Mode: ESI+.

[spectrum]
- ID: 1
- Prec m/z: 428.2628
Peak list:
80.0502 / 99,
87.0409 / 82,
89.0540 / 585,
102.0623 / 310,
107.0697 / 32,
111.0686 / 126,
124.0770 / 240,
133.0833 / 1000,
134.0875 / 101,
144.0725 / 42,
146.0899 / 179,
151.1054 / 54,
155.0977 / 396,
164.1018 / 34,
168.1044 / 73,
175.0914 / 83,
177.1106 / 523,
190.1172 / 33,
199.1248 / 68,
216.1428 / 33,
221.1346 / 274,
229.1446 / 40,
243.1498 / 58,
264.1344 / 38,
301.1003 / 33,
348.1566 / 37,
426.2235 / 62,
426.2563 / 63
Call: Small ions: 151.1054 C5H15N2O3+, 80.0502 C5H6N+. No formula scored well. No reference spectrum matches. Eluted at 170 s.

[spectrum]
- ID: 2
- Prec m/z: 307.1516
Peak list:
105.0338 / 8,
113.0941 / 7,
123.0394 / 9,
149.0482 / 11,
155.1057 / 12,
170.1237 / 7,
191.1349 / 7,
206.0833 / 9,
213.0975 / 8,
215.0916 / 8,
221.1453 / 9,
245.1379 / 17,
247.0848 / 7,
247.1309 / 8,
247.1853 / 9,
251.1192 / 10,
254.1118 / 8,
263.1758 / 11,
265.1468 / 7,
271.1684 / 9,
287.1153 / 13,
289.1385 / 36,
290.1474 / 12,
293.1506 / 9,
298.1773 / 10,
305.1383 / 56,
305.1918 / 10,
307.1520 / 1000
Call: Mass differences fit H2O to 289.1385, C2H4O2 to 247.1309. Tentative composition C15H24NaO5+. This scan alone may not settle the call. Eluted at 170 s.

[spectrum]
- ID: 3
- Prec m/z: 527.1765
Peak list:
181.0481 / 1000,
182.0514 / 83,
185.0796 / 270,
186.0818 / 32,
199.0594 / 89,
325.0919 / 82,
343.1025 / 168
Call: [M+H]+ of C24H30O13; a weak lead is COc1cc(C(=O)OCC2OC(Oc3cc(OC)c(OC)c(OC)c3)C(O)C(O)C2O)cc(OC)c1O or something close to it. Eluted at 171 s.
Possible structures for C24H30O13 [M+H]+ (probability): COc1cc(C(=O)OCC2OC(Oc3cc(OC)c(OC)c(OC)c3)C(O)C(O)C2O)cc(OC)c1O: 0.12; COc1cc(OC)c(OC2OC(COC(=O)c3cc(OC)c(O)c(OC)c3)C(O)C(O)C2O)c(OC)c1 (in silico): 0.04; none of these: 0.84

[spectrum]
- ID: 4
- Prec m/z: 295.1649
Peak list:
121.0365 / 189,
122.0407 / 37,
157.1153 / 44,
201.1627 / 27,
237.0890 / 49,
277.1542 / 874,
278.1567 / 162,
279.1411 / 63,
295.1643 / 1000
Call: Mass differences fit H2O to 277.1542. C15H23N2O4+; most likely C15H22N2O4 as [M+H]+. No structure assigned. This scan alone may not settle the call. Eluted at 171 s.

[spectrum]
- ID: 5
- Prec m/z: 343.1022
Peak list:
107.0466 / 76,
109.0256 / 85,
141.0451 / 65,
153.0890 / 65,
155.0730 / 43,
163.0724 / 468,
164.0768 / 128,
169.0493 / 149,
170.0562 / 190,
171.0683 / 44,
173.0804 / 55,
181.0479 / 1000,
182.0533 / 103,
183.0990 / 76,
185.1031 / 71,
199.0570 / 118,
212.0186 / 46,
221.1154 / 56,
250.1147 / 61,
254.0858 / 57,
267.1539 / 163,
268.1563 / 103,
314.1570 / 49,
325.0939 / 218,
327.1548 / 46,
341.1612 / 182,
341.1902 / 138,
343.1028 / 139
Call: Mass differences fit C6H10O5 to 181.0479. Tentative composition C15H19O9+. This scan alone may not settle the call. Eluted at 171 s.

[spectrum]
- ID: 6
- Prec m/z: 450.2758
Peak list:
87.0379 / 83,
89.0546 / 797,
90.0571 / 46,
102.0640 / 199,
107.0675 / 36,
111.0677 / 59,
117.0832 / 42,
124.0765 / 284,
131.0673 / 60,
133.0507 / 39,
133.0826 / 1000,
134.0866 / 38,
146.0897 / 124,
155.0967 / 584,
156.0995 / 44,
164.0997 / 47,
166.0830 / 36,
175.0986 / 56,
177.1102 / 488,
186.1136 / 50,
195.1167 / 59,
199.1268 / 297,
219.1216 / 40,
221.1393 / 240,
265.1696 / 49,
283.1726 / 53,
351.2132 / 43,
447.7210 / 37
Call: Small ions: 124.0765 C7H10NO+, 102.0640 C3H8N3O+. No formula scored well. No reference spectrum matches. Eluted at 172 s.

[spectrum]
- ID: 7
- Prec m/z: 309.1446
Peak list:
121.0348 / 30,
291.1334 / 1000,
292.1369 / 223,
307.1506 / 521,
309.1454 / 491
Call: Mass differences fit H2O to 291.1334. C15H21N2O5+; most likely C15H20N2O5 as [M+H]+. No structure assigned. Eluted at 172 s.

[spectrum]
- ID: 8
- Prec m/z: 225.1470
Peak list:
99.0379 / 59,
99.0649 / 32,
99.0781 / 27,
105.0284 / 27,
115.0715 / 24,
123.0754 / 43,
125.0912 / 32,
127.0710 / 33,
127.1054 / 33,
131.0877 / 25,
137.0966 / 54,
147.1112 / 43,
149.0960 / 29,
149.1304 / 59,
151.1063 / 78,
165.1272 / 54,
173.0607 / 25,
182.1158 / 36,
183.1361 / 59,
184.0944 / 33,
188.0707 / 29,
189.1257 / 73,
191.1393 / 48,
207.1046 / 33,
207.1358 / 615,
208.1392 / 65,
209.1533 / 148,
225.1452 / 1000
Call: Mass differences fit H2O to 207.1358, 2 H2O to 189.1257. C13H21O3+; most likely C13H20O3 as [M+H]+. No structure assigned. This scan alone may not settle the call. Eluted at 173 s.

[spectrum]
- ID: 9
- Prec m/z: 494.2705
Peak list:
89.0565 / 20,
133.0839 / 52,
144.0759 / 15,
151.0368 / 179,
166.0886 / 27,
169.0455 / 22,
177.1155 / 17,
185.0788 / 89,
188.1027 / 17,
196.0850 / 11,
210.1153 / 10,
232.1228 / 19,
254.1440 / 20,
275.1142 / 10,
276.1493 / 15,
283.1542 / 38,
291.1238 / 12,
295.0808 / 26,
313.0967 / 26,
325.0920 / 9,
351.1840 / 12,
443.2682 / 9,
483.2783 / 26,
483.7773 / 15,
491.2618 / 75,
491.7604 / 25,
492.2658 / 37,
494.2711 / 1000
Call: Tentative composition C26H40NO8+. Another ion of the same compound would help confirm this. Eluted at 174 s.

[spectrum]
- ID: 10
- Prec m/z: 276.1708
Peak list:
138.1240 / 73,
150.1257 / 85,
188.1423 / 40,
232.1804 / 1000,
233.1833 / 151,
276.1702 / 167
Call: Mass differences fit CO2 to 232.1804. Composition C15H22N3O2+; not identified further. This scan alone may not settle the call. Eluted at 174 s.
Possible structures for C15H21N3O2 [M+H]+ (probability): CCCCCc1cccn1C(Cc1cnc[nH]1)C(=O)O (in silico): 0.10; none of these: 0.90

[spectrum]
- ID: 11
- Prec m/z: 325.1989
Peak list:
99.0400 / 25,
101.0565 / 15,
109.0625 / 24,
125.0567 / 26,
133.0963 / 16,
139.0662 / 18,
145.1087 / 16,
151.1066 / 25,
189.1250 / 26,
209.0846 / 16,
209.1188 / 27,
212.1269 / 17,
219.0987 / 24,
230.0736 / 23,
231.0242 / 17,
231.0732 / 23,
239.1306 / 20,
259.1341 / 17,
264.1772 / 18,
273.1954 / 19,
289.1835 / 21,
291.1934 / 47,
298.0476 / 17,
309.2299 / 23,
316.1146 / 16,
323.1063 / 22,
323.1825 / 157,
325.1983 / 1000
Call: Tentative composition C16H30NaO5+. This scan alone may not settle the call. Eluted at 175 s.

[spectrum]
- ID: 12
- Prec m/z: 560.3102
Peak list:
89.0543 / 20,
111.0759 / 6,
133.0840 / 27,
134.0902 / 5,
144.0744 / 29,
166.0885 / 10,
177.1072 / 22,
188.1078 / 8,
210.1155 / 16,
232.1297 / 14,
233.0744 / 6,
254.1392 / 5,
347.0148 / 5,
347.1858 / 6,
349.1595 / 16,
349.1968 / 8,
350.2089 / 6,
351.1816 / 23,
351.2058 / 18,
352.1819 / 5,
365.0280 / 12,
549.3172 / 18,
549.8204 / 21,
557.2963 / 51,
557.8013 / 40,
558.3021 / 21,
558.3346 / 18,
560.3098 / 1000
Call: Tentative composition C27H46NO11+. This scan alone may not settle the call. Eluted at 177 s.

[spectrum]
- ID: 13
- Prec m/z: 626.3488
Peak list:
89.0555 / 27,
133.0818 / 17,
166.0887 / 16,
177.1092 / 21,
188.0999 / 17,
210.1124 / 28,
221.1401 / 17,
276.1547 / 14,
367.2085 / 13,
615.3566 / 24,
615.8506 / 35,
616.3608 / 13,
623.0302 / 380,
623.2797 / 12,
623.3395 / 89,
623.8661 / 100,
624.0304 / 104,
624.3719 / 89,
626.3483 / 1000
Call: Tentative composition C32H52NO11+. This scan alone may not settle the call. Eluted at 181 s.

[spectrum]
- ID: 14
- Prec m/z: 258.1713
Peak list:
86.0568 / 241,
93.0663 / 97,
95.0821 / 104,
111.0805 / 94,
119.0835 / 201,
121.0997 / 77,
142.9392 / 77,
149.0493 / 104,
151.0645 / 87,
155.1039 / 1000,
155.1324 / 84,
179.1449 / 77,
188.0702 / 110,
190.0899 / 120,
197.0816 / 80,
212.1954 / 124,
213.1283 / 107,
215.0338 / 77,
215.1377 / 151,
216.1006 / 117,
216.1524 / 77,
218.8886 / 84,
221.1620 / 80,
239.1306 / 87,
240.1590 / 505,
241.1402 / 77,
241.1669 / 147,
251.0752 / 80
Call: Mass differences fit H2O to 240.1590. Fragments: 240.1590 C13H22NO3+, 119.0835 C9H11+. Tentative composition C13H24NO4+. Eluted at 182 s.

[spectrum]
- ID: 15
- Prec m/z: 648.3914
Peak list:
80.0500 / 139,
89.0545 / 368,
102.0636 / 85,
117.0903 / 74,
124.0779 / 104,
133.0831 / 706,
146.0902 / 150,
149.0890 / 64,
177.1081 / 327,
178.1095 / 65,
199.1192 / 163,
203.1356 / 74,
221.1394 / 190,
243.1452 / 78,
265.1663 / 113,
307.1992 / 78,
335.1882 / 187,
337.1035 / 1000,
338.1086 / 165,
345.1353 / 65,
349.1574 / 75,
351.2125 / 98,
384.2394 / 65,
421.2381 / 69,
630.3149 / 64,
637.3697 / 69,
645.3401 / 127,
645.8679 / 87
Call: Small ions: 146.0902 C5H12N3O2+, 80.0500 C5H6N+. No formula scored well. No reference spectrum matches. Eluted at 183 s.

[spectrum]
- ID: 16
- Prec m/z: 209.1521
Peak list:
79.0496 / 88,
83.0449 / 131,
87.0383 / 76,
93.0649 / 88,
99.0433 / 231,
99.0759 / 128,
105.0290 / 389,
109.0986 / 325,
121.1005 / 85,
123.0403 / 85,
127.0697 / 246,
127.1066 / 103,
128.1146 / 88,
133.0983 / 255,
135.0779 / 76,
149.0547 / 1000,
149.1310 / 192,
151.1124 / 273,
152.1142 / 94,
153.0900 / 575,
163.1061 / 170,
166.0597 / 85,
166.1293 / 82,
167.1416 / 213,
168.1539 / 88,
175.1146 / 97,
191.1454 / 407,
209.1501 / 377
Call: Mass differences fit C2H2O to 167.1416, C4H8 to 153.0900, C2H4O2 to 149.1310. Composition C13H21O2+; not identified further. This scan alone may not settle the call. Some main peaks are unassigned, so the spectrum may be mixed. Eluted at 184 s.

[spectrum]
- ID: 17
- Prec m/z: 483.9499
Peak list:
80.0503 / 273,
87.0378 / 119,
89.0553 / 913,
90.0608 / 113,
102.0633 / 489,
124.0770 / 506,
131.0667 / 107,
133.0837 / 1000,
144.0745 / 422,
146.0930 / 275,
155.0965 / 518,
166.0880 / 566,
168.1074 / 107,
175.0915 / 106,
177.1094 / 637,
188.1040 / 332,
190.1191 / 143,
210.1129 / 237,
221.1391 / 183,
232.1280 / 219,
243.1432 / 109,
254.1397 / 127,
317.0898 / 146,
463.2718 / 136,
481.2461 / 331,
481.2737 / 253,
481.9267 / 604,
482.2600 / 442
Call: Small ions: 144.0745 C5H10N3O2+, 80.0503 C5H6N+. No formula scored well. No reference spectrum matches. Eluted at 185 s.

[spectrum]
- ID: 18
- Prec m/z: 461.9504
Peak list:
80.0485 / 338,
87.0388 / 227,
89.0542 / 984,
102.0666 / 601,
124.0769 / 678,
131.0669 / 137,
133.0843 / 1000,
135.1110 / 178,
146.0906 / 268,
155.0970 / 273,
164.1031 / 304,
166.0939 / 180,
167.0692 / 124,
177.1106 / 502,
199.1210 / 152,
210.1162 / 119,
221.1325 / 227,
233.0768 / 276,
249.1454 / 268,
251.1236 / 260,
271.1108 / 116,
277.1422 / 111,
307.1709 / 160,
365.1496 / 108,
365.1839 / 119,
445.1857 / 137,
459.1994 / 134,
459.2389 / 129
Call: Small ions: 135.1110 C5H15N2O2+. No formula scored well. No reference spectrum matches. Eluted at 185 s.

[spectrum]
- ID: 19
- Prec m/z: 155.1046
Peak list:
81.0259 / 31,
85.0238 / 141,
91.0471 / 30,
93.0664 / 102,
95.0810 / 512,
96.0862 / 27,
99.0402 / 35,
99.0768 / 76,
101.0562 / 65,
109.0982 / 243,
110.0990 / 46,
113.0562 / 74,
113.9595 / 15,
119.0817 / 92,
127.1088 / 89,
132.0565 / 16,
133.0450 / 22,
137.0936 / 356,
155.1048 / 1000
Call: Mass differences fit H2O to 137.0936, CO to 127.1088, C3H6 to 113.0562, CH2O2 to 109.0982. Formula candidates: C7H16NaO2+ (score 0.15, explains 60%). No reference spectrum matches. Eluted at 186 s.

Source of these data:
Species: Homo sapiens
Instrument: maXis
Material: skin
Clinical group: healthy
Study: DrugMetabolism
